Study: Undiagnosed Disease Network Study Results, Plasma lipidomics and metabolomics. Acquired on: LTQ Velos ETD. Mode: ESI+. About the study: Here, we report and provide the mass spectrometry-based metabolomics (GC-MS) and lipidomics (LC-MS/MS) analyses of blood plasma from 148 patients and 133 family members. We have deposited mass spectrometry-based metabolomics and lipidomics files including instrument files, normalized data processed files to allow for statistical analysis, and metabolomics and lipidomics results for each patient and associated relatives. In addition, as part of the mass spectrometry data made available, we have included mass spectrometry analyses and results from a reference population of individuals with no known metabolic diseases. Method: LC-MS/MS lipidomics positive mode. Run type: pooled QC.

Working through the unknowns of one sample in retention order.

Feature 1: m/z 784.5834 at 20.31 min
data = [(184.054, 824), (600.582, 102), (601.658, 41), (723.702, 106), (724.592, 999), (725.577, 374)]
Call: Ion formula probably C44H83NO8P+.

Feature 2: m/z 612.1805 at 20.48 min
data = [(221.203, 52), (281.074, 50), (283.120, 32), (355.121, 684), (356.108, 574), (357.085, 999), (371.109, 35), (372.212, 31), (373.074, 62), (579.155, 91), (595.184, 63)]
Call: Reads as siloxane background ion. This scan alone may not settle the call. (p = 0.93)

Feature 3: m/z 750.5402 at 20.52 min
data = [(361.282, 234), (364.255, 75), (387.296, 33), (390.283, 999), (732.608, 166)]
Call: Ion formula probably C43H77NO7P+.

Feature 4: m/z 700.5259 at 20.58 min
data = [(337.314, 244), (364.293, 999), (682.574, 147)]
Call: Ion formula probably C39H75NO7P+. This scan alone may not settle the call. Some main peaks are unassigned, so the spectrum may be mixed.

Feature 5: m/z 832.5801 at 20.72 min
data = [(146.982, 385, "C2H5NaO4P+"), (341.305, 72, "C21H41O3+"), (489.236, 41, "C25H39NaO6P+"), (627.534, 145), (649.516, 999), (773.508, 160, "C43H75NaO8P+ loss of C3H9N"), (832.583, 42, "C46H84NNaO8P+ precursor")]
Call: A weak lead: PC 38:4, C46H84NO8P, [M+Na]+. (p = 0.50)

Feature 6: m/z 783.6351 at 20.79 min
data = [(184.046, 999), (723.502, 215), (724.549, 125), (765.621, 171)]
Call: Ion formula probably C45H88N2O6P+. This scan alone may not settle the call.

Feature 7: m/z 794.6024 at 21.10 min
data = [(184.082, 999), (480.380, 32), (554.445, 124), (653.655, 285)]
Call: Ion formula probably C46H85NO7P+. This scan alone may not settle the call.

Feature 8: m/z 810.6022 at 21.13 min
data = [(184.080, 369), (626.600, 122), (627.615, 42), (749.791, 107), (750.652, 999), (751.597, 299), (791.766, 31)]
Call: Ion formula probably C46H85NO8P+. This scan alone may not settle the call. Some main peaks are unassigned, so the spectrum may be mixed.
